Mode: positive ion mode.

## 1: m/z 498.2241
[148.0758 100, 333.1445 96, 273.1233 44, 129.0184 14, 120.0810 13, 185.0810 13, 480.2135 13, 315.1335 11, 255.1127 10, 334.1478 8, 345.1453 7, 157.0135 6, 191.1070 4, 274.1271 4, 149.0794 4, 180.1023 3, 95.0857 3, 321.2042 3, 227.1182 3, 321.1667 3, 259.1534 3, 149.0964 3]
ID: Ion C26H32N3O7+, likely [M+H]+ of C26H31N3O7; structure open. (p = 0.74). It comes off at 3.6 min.
Peak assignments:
  480.2135 = C26H30N3O6+ (loss of H2O)
  345.1453 = C18H21N2O5+ (loss of C8H11NO2)
  333.1445 = C17H21N2O5+ (loss of C9H11NO2)
  315.1335 = C17H19N2O4+ (loss of C9H13NO3)
  273.1233 = C15H17N2O3+
  255.1127 = C15H15N2O2+
  191.1070 = C12H15O2+
  185.0810 = C9H13O4+
  157.0135 = C6H5O5+
  148.0758 = C9H10NO+
  129.0184 = C5H5O4+
  120.0810 = C8H10N+

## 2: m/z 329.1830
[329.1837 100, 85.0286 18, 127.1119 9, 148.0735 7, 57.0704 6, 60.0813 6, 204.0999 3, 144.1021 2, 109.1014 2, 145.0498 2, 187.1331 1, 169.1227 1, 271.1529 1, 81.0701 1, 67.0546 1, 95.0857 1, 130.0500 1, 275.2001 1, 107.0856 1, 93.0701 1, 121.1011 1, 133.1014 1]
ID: Low-mass fragments fit 169.1227 C10H17O2+, 144.1021 C7H14NO2+, 127.1119 C8H15O+, 109.1014 C8H13+, 85.0286 C4H5O2+, 81.0701 C6H9+, 67.0546 C5H7+, 60.0813 C3H10N+, 57.0704 C4H9+. Commonly read as 85.0286 (the acylcarnitine marker), though other structures fit. Formula: undetermined. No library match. It comes off at 3.5 min.

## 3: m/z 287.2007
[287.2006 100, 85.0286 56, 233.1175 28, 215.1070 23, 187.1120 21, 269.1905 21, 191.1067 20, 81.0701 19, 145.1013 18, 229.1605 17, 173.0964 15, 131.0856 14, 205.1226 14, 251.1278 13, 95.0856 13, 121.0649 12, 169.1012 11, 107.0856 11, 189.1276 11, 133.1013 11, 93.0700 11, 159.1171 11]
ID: Best ion formula, uncertain: C19H27O2+. This scan alone may not settle the call. (p = 0.88). It comes off at 3.4 min.
Ranked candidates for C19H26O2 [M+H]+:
  CC12C=CCC1C1CC(=O)C3CC(=O)CCC3(C)C1CC2 (5%)
  CC12CCC3C(CCC4=CCCCC43C)C1C(=O)C(=O)C2 (3%)
  CC12CCC3C(CCC4CC=CCC43C)C1CC(=O)C2=O (in silico) (3%)
  not listed (89%)
Peak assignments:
  287.2006 = C19H27O2+ (precursor)
  269.1905 = C19H25O+ (loss of H2O)
  215.1070 = C14H15O2+ (loss of C5H12)
  205.1226 = C13H17O2+ (loss of C6H10)
  191.1067 = C12H15O2+ (loss of C7H12)
  189.1276 = C13H17O+ (loss of C6H10O)
  187.1120 = C13H15O+ (loss of C6H12O)
  173.0964 = C12H13O+ (loss of C7H14O)
  169.1012 = C13H13+ (loss of C6H14O2)
  159.1171 = C12H15+ (loss of C7H12O2)
  145.1013 = C11H13+ (loss of C8H14O2)
  133.1013 = C10H13+ (loss of C9H14O2)
  131.0856 = C10H11+ (loss of C9H16O2)
  121.0649 = C8H9O+ (loss of C11H18O)
  107.0856 = C8H11+ (loss of C11H16O2)
  95.0856 = C7H11+ (loss of C12H16O2)
  93.0700 = C7H9+ (loss of C12H18O2)
  85.0286 = C4H5O2+
  81.0701 = C6H9+

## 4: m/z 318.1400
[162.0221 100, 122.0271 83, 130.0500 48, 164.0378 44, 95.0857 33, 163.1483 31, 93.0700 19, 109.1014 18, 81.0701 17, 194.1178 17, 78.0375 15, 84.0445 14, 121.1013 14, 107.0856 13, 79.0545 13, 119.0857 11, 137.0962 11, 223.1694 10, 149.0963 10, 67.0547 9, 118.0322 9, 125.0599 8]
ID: Low-mass fragments fit 109.1014 C8H13+, 107.0856 C8H11+, 95.0857 C7H11+, 93.0700 C7H9+, 84.0445 C4H6NO+, 81.0701 C6H9+, 79.0545 C6H7+, 67.0547 C5H7+. Formula: undetermined. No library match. It comes off at 3.6 min.

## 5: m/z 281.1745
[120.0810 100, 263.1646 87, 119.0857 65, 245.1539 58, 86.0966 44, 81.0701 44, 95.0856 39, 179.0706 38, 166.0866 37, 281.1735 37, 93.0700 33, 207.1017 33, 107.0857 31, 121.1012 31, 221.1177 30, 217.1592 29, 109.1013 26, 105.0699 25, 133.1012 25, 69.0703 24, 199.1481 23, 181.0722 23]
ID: Neutral losses: H2O to 263.1646, 2 H2O to 245.1539, CH2O2 + H2O to 217.1592. Low-mass fragments fit 133.1012 C10H13+, 121.1012 C9H13+, 120.0810 C8H10N+, 119.0857 C9H11+, 109.1013 C8H13+, 107.0857 C8H11+, 105.0699 C8H9+, 95.0856 C7H11+, 93.0700 C7H9+, 86.0966 C5H12N+, 81.0701 C6H9+, 69.0703 C5H9+. Commonly read as 120.0810 (phenylalanine immonium), 86.0966 (leucine or isoleucine immonium), though other structures fit. Formula: undetermined. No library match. It comes off at 3.6 min.

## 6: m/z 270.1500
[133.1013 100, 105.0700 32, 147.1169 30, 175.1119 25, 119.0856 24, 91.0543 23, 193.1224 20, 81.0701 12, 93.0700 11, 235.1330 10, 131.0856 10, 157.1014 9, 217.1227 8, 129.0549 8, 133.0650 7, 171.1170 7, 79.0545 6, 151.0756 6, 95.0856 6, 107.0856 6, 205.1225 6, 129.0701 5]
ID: Low-mass fragments fit 171.1170 C13H15+, 157.1014 C12H13+, 147.1169 C11H15+, 133.1013 C10H13+, 131.0856 C10H11+, 129.0701 C10H9+, 119.0856 C9H11+, 107.0856 C8H11+, 105.0700 C8H9+, 95.0856 C7H11+, 93.0700 C7H9+, 91.0543 C7H7+, 81.0701 C6H9+, 79.0545 C6H7+. Commonly read as 91.0543 (benzyl or tropylium), though other structures fit. Tentative formulas, best first: C17H20NO2+ (score 0.20, explains 92%). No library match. It comes off at 3.4 min.

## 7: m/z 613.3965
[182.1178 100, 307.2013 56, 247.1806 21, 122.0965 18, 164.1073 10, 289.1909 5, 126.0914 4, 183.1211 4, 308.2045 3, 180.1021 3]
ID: The ion at 307.2013 would be the monomer if this is a proton-bound dimer. Low-mass fragments fit 164.1073 C10H14NO+, 122.0965 C8H12N+. Tentative formulas, best first: C34H53N4O6+ (score 0.09, explains 95%). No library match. It comes off at 3.5 min.

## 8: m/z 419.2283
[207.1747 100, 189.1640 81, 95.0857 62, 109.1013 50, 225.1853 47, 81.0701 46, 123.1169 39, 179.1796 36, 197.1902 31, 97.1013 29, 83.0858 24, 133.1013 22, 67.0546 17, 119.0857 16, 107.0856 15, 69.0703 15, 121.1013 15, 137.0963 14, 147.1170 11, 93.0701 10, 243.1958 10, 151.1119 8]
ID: Ion C20H35O9+, likely [M+H]+ of C20H34O9; structure open. (p = 0.86). It comes off at 3.6 min.
Peak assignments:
  243.1958 = C14H27O3+ (loss of C6H8O6)
  225.1853 = C14H25O2+ (loss of C6H10O7)
  207.1747 = C14H23O+
  197.1902 = C13H25O+
  189.1640 = C14H21+
  179.1796 = C13H23+
  151.1119 = C10H15O+
  147.1170 = C11H15+
  137.0963 = C9H13O+
  133.1013 = C10H13+
  123.1169 = C9H15+
  121.1013 = C9H13+
  119.0857 = C9H11+
  109.1013 = C8H13+
  107.0856 = C8H11+
  97.1013 = C7H13+
  95.0857 = C7H11+
  93.0701 = C7H9+
  83.0858 = C6H11+
  81.0701 = C6H9+
  69.0703 = C5H9+
  67.0546 = C5H7+

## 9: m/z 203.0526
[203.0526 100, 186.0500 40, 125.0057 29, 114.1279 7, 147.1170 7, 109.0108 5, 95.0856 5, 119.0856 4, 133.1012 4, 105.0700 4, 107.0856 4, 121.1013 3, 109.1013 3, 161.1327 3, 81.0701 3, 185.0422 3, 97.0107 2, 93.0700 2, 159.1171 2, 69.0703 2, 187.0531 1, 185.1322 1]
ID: [M+H]+ of C12H10OS; best candidate, uncertain: Diphenylsulfoxide, [O-][S+](c1ccccc1)c1ccccc1. Class: Benzene and substituted derivatives. (p = 0.60). It comes off at 3.6 min.
Ranked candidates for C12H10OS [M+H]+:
  Diphenylsulfoxide, [O-][S+](c1ccccc1)c1ccccc1 (60%)
  not listed (40%)
Peak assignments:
  203.0526 = C12H11OS+ (precursor)
  186.0500 = C12H10S+•
  185.0422 = C12H9S+ (loss of H2O)
  125.0057 = C6H5OS+ (loss of C6H6)
  109.0108 = C6H5S+ (loss of C6H6O)
  105.0700 = C8H9+ (loss of C4H2OS)
  97.0107 = C5H5S+ (loss of C7H6O)

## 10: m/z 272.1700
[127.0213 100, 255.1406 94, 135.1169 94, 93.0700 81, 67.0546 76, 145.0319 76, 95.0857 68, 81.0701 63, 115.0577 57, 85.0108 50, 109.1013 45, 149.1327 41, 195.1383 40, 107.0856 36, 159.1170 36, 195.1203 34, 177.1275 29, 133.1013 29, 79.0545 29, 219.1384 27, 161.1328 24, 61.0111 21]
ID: Low-mass fragments fit 149.1327 C11H17+, 93.0700 C7H9+, 81.0701 C6H9+, 79.0545 C6H7+, 67.0546 C5H7+. Formula: undetermined. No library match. It comes off at 3.6 min.

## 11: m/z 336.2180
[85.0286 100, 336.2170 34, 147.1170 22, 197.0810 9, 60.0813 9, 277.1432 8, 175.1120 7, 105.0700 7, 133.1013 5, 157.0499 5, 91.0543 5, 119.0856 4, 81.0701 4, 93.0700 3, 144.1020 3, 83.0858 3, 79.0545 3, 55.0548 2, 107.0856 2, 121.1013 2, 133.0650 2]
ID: Best ion formula, uncertain: C19H30NO4+. (p = 0.80). It comes off at 3.4 min.
Peak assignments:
  336.2170 = C19H30NO4+ (precursor)
  277.1432 = C16H21O4+ (loss of C3H9N)
  197.0810 = C10H13O4+ (loss of C9H17N)
  175.1120 = C12H15O+ (loss of C7H15NO3)
  157.0499 = C7H9O4+ (loss of C12H21N)
  147.1170 = C11H15+ (loss of C8H15NO4)
  133.1013 = C10H13+
  119.0856 = C9H11+
  105.0700 = C8H9+
  91.0543 = C7H7+
  85.0286 = C4H5O2+
  81.0701 = C6H9+
  60.0813 = C3H10N+

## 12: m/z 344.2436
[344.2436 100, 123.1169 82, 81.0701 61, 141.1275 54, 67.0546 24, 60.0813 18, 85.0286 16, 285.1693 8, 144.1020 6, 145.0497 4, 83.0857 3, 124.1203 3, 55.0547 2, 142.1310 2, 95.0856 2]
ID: Ion C18H34NO5+, likely [M+H]+ of C18H33NO5; structure open. (p = 0.86). It comes off at 3.5 min.
Peak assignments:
  344.2436 = C18H34NO5+ (precursor)
  285.1693 = C15H25O5+ (loss of C3H9N)
  145.0497 = C6H9O4+ (loss of C12H25NO)
  144.1020 = C7H14NO2+
  141.1275 = C9H17O+
  123.1169 = C9H15+
  85.0286 = C4H5O2+
  81.0701 = C6H9+
  67.0546 = C5H7+
  60.0813 = C3H10N+

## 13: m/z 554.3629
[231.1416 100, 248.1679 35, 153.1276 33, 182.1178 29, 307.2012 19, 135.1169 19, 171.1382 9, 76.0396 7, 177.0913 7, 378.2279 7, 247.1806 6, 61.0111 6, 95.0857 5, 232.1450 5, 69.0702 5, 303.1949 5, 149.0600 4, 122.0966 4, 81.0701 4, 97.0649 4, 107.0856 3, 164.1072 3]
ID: Low-mass fragments fit 153.1276 C10H17O+, 135.1169 C10H15+, 95.0857 C7H11+, 76.0396 C2H6NO2+, 69.0702 C5H9+. Formula: undetermined. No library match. It comes off at 3.6 min.

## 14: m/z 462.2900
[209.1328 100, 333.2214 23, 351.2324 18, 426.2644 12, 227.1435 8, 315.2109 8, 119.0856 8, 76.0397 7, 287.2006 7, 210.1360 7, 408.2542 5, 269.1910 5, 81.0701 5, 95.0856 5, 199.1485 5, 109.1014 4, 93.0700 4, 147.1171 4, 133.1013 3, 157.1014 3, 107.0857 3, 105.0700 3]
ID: Low-mass fragments fit 119.0856 C9H11+, 81.0701 C6H9+, 76.0397 C2H6NO2+. Formula: undetermined. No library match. It comes off at 3.4 min.

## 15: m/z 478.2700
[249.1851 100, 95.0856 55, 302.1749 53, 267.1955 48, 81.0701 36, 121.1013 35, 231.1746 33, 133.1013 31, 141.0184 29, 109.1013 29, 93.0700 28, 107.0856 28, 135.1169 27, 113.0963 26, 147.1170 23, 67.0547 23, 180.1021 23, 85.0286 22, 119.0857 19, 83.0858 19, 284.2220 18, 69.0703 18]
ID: Low-mass fragments fit 147.1170 C11H15+, 135.1169 C10H15+, 133.1013 C10H13+, 121.1013 C9H13+, 119.0857 C9H11+, 113.0963 C7H13O+, 109.1013 C8H13+, 107.0856 C8H11+, 95.0856 C7H11+, 93.0700 C7H9+, 85.0286 C4H5O2+, 83.0858 C6H11+, 81.0701 C6H9+, 69.0703 C5H9+, 67.0547 C5H7+. Tentative formulas, best first: C28H36N3O4+ (score 0.26, explains 100%). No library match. It comes off at 3.5 min.

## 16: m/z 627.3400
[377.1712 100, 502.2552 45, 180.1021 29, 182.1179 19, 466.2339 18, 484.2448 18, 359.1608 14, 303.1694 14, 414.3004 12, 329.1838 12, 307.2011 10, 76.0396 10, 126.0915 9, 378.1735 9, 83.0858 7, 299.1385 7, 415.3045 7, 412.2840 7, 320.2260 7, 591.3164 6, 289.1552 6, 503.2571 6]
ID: Ion C33H47N4O8+, likely [M+H]+ of C33H46N4O8; structure open. Class: Tetrapyrroles and derivatives. (p = 0.89). It comes off at 3.5 min.
Peak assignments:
  591.3164 = C33H43N4O6+ (loss of 2 H2O)
  502.2552 = C26H36N3O7+ (loss of C7H11NO)
  484.2448 = C26H34N3O6+ (loss of C7H13NO2)
  466.2339 = C26H32N3O5+ (loss of C7H15NO3)
  414.3004 = C26H40NO3+
  377.1712 = C19H25N2O6+
  359.1608 = C19H23N2O5+
  307.2011 = C17H27N2O3+
  303.1694 = C17H23N2O3+
  299.1385 = C17H19N2O3+
  289.1552 = C16H21N2O3+
  182.1179 = C10H16NO2+
  180.1021 = C10H14NO2+
  126.0915 = C7H12NO+
  83.0858 = C6H11+
  76.0396 = C2H6NO2+

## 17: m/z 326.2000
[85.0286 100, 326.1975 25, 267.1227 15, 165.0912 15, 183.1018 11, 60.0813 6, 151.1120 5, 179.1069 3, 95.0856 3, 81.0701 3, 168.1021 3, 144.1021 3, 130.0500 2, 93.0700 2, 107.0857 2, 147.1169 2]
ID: Low-mass fragments fit 151.1120 C10H15O+, 85.0286 C4H5O2+, 60.0813 C3H10N+. Commonly read as 85.0286 (the acylcarnitine marker), though other structures fit. Tentative formulas, best first: C14H32NO5S+ (score 0.08, explains 79%). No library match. It comes off at 3.6 min.

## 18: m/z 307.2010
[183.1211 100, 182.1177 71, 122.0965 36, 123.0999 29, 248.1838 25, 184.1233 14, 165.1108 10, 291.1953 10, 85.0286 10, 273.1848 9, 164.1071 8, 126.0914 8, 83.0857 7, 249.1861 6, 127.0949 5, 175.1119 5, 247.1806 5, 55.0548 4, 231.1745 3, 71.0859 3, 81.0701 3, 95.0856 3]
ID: Best ion formula, uncertain: C17H27N2O3+. Another ion of the same compound would help confirm this. Some main peaks are unassigned, so the spectrum may be mixed. It comes off at 3.5 min.

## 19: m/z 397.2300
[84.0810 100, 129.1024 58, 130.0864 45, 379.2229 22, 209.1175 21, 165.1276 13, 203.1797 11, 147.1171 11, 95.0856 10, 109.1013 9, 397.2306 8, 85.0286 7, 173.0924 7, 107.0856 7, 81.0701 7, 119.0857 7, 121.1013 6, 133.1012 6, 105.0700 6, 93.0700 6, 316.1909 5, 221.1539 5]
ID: Low-mass fragments fit 173.0924 C7H13N2O3+, 147.1171 C11H15+, 133.1012 C10H13+, 130.0864 C6H12NO2+, 121.1013 C9H13+, 119.0857 C9H11+, 109.1013 C8H13+, 107.0856 C8H11+, 105.0700 C8H9+, 95.0856 C7H11+, 93.0700 C7H9+, 85.0286 C4H5O2+, 84.0810 C5H10N+, 81.0701 C6H9+. Commonly read as 84.0810 (lysine or pipecolate immonium), though other structures fit. Formula: undetermined. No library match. It comes off at 3.5 min.

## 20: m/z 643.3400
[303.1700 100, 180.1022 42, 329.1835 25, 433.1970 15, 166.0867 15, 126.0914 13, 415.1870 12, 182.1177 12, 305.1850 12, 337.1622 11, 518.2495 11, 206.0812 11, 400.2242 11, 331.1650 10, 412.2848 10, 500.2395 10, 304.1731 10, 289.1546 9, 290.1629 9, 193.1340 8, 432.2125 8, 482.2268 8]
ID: Formula: undetermined. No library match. It comes off at 3.5 min.

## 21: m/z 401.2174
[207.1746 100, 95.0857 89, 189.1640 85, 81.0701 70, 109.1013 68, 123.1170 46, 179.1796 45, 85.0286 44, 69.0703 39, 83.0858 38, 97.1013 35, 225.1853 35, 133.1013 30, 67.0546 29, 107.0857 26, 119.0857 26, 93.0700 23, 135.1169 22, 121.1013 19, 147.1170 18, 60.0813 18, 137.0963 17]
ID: Neutral losses: C6H8O6 to 225.1853. Low-mass fragments fit 147.1170 C11H15+, 137.0963 C9H13O+, 135.1169 C10H15+, 133.1013 C10H13+, 123.1170 C9H15+, 121.1013 C9H13+, 119.0857 C9H11+, 109.1013 C8H13+, 107.0857 C8H11+, 97.1013 C7H13+, 95.0857 C7H11+, 93.0700 C7H9+, 85.0286 C4H5O2+, 83.0858 C6H11+, 81.0701 C6H9+, 69.0703 C5H9+, 67.0546 C5H7+, 60.0813 C3H10N+. Commonly read as 85.0286 (the acylcarnitine marker), though other structures fit. Formula: undetermined. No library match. It comes off at 3.6 min.

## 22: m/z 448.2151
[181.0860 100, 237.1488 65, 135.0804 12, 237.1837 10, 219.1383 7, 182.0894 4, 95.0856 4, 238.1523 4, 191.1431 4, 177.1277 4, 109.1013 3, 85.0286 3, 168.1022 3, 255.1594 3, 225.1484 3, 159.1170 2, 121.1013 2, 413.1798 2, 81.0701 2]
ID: Best ion formula, uncertain: C20H34NO10+. (p = 0.57). It comes off at 3.4 min.
Peak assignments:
  237.1488 = C14H21O3+
  219.1383 = C14H19O2+
  181.0860 = C10H13O3+
  135.0804 = C9H11O+
  95.0856 = C7H11+

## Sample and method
Organism: Homo sapiens
Instrument: Q Exactive
Preparation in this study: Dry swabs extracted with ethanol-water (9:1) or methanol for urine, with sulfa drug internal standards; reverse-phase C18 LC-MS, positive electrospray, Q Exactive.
Material: urine
Clinical group: healthy
Extract: methanol
Method: C18 positive ESI, Q Exactive
Dataset: Amerindians UrbanizationGradient
